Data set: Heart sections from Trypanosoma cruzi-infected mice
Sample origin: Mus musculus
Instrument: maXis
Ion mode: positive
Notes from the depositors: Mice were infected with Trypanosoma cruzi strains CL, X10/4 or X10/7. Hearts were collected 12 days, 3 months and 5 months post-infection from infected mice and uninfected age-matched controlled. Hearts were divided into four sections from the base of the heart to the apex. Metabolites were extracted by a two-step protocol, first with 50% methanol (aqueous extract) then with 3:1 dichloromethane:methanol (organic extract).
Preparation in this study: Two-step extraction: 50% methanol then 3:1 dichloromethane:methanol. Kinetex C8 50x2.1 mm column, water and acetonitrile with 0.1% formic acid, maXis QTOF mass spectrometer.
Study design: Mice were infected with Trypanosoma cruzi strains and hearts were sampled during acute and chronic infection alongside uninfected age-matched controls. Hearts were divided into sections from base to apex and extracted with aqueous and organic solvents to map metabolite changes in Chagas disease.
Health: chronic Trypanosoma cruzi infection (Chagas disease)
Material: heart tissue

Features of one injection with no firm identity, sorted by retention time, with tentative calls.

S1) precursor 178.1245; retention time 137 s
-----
mz:78.050 int:8
mz:85.031 int:10
mz:91.055 int:100 (C7H7+ (loss of C4H9NO))
mz:92.058 int:11
mz:93.072 int:18
mz:107.950 int:6
mz:108.960 int:14
mz:115.038 int:8
mz:117.053 int:7
mz:118.075 int:11
mz:119.054 int:20
mz:126.977 int:9
mz:135.031 int:10
mz:137.035 int:5
mz:138.081 int:9
mz:162.092 int:10 (C10H12NO+ (loss of CH4))
mz:165.006 int:5
mz:175.065 int:7
mz:178.124 int:26 (C11H16NO+ precursor)
-----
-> The ion is C11H16NO+. A better scan would help confirm this. Confidence 0.96.
Ranked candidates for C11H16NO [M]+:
0.34 (2-formylphenyl)methyl-trimethylazanium, C[N+](C)(C)Cc1ccccc1C=O
0.22 (4-formylphenyl)methyl-trimethylazanium, C[N+](C)(C)Cc1ccc(C=O)cc1
0.05 trimethyl-(2-oxo-1-phenylethyl)azanium, C[N+](C)(C)C(C=O)c1ccccc1
0.04 trimethyl(phenacyl)azanium, C[N+](C)(C)CC(=O)c1ccccc1
0.35 other

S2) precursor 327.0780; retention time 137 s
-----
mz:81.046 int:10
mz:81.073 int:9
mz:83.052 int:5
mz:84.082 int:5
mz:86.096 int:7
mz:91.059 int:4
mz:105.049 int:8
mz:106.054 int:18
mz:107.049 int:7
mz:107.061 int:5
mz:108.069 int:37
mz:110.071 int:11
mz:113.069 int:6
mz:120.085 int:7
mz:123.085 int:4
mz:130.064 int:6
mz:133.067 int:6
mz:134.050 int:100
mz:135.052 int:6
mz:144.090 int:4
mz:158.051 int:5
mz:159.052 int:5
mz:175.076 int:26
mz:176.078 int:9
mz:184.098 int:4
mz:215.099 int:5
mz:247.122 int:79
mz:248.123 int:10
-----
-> Neutral losses: SO3 to 247.122. Small ions: 86.096 C5H12N+, 81.046 C4H5N2+. Formula: undetermined. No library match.

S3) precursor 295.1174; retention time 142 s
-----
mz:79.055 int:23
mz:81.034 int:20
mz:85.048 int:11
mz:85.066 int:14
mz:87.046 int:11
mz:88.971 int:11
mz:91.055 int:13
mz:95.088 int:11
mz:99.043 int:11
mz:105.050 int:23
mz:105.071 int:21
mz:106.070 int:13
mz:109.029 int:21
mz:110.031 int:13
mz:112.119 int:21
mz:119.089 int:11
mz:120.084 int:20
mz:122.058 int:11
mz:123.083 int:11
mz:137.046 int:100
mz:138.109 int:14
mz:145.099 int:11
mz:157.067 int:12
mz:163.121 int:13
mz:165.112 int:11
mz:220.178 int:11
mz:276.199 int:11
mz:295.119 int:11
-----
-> Ion formula probably C13H20NaO6+. This ion alone may not settle the call.

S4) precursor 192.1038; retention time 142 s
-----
mz:79.055 int:12 (C6H7+)
mz:81.072 int:8
mz:91.056 int:9 (C7H7+)
mz:94.065 int:3 (C6H8N+ (loss of C5H6O2))
mz:103.055 int:6 (C8H7+ (loss of C3H7NO2))
mz:105.035 int:4 (C7H5O+ (loss of C4H9NO))
mz:105.072 int:6
mz:106.068 int:6
mz:107.053 int:8
mz:107.077 int:19
mz:108.081 int:17 (C7H10N+ (loss of C4H4O2))
mz:110.063 int:6
mz:117.052 int:3
mz:119.021 int:3
mz:123.116 int:4
mz:124.089 int:3
mz:126.986 int:3
mz:129.004 int:3
mz:132.079 int:7
mz:134.061 int:26 (C8H8NO+ (loss of C3H6O))
mz:135.046 int:6
mz:148.076 int:5 (C9H10NO+ (loss of C2H4O))
mz:149.084 int:25
mz:150.092 int:41 (C9H12NO+ (loss of C2H2O))
mz:151.102 int:3
mz:164.071 int:3 (C9H10NO2+ (loss of C2H4))
mz:181.076 int:9
mz:192.104 int:100 (C11H14NO2+ precursor)
-----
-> The ion is C11H14NO2+. A better scan would help confirm this. Confidence 0.96.

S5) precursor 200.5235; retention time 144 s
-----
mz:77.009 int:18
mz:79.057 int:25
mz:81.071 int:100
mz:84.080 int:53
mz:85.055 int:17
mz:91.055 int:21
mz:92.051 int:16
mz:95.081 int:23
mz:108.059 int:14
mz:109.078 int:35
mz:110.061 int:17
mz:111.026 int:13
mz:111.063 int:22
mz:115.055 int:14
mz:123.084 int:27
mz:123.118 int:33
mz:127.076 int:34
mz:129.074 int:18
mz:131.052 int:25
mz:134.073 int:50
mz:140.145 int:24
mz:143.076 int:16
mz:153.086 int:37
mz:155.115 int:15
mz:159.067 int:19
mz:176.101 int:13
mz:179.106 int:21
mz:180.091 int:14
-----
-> Formula: undetermined. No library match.

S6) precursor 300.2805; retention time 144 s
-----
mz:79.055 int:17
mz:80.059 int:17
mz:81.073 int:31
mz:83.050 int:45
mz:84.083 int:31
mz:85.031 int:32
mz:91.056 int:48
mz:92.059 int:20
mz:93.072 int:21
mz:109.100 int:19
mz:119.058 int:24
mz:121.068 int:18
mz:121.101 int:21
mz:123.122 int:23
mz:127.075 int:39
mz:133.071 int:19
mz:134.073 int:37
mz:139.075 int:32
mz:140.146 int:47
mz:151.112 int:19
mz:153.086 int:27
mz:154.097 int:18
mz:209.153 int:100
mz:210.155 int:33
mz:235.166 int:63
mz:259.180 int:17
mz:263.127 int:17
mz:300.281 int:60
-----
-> Small ions: 79.055 C6H7+. Formula: undetermined. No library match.

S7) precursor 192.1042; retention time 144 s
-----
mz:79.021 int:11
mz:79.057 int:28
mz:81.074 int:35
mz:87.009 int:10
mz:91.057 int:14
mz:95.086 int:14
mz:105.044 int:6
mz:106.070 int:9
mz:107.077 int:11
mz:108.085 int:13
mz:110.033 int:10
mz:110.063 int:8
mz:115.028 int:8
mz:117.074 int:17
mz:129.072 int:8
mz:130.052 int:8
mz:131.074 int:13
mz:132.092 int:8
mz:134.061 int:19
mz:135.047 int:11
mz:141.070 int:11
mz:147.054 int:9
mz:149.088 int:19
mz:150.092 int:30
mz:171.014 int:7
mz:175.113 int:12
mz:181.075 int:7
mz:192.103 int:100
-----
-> Small ions: 95.086 C7H11+. Formula: undetermined. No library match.

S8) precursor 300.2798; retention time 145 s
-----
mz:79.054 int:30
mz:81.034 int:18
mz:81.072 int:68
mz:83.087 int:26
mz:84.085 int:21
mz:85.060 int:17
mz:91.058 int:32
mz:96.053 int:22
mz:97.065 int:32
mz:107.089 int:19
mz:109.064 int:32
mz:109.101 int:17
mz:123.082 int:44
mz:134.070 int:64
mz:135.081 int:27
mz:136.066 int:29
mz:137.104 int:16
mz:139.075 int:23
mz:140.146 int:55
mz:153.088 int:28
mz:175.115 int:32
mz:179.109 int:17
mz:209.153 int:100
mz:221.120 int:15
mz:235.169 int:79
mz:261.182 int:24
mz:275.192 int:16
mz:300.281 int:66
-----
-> Small ions: 83.087 C6H11+. Formula: undetermined. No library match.

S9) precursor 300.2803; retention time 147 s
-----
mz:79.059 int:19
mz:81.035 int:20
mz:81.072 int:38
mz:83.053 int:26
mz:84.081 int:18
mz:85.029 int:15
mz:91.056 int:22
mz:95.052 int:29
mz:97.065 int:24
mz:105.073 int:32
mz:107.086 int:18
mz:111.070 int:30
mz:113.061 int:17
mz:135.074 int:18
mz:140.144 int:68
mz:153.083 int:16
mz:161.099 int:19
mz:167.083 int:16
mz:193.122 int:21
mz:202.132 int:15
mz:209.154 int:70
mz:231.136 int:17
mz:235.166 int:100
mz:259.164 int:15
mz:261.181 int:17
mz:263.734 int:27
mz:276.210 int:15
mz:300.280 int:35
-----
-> Small ions: 85.029 C4H5O2+, 84.081 C5H10N+. Formula: undetermined. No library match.

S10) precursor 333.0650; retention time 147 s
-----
mz:81.072 int:4
mz:84.083 int:6
mz:85.030 int:100 (C4H5O2+)
mz:86.034 int:6
mz:91.054 int:5 (C7H7+)
mz:93.070 int:14 (C7H9+)
mz:97.066 int:5 (C6H9O+)
mz:107.087 int:5 (C8H11+)
mz:121.100 int:4
mz:123.058 int:4
mz:123.084 int:8
mz:135.119 int:8
mz:137.048 int:16
mz:162.056 int:4 (C9H8NO2+)
mz:174.100 int:4
mz:237.115 int:4
mz:331.212 int:14
mz:333.065 int:62 (C12H14N4NaO4S+ precursor)
-----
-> Tentatively Sulfadimethoxine, COc1cc(NS(=O)(=O)c2ccc(N)cc2)nc(OC)n1 or a related isomer (C12H14N4O4S, [M+Na]+). This ion alone may not settle the call. Confidence 0.63.

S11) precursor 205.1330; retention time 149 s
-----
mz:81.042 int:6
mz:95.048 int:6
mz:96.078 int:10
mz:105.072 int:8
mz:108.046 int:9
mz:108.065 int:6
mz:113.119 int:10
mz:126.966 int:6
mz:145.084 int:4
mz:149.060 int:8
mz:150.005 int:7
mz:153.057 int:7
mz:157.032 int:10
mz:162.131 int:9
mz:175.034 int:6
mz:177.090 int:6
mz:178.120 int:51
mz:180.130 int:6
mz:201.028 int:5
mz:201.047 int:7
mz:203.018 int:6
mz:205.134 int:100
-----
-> Ion formula probably C12H17N2O+. A better scan would help confirm this.

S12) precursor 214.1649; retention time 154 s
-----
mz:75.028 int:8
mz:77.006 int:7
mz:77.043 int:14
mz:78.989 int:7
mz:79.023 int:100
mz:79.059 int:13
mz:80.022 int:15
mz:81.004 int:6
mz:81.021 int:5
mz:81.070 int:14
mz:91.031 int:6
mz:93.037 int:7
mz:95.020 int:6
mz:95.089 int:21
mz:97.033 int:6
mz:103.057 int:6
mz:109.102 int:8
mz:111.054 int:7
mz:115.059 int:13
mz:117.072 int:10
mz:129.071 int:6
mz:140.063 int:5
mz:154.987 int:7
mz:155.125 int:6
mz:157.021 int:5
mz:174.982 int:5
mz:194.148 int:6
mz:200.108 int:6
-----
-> Small ions: 109.102 C8H13+, 81.070 C6H9+. Formula: undetermined. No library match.

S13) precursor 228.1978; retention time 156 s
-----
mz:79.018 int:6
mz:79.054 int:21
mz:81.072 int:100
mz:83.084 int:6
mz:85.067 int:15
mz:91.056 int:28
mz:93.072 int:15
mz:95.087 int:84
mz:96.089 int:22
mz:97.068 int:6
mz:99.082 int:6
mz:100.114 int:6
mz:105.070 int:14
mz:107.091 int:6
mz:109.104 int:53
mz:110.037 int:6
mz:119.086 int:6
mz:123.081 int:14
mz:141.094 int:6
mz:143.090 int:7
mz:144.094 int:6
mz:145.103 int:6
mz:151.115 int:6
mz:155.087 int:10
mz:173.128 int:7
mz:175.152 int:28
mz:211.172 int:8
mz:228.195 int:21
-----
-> Ion formula probably C13H26NO2+. Some main peaks are unassigned, so the spectrum may be mixed.

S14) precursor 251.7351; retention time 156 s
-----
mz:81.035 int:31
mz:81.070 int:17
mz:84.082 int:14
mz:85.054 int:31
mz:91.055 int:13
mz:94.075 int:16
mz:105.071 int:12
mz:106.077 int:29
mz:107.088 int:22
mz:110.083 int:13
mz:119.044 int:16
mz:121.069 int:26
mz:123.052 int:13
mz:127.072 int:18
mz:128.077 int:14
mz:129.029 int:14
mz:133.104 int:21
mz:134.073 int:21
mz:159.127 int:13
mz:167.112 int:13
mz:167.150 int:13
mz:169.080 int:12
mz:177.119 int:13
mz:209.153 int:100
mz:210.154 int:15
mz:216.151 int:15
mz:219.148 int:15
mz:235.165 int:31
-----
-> Formula: undetermined. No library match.

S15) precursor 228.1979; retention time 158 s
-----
mz:79.055 int:23 (C6H7+)
mz:81.070 int:100 (C6H9+)
mz:82.075 int:12
mz:85.097 int:7
mz:91.059 int:6
mz:93.073 int:19
mz:94.076 int:7
mz:95.086 int:78 (C7H11+)
mz:96.092 int:9
mz:105.074 int:14
mz:107.088 int:15
mz:108.091 int:5
mz:109.104 int:25
mz:114.092 int:5
mz:119.090 int:5
mz:121.070 int:5
mz:121.101 int:9 (C9H13+)
mz:127.075 int:6 (C7H11O2+)
mz:133.067 int:7
mz:133.103 int:6 (C10H13+ (loss of C3H13NO2))
mz:134.100 int:5
mz:147.125 int:10
mz:175.151 int:14
mz:185.087 int:4
mz:193.163 int:9
mz:211.166 int:7
mz:212.145 int:4
mz:228.198 int:31 (C13H26NO2+ precursor)
-----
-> The ion is C13H26NO2+. A better scan would help confirm this. Confidence 0.96.
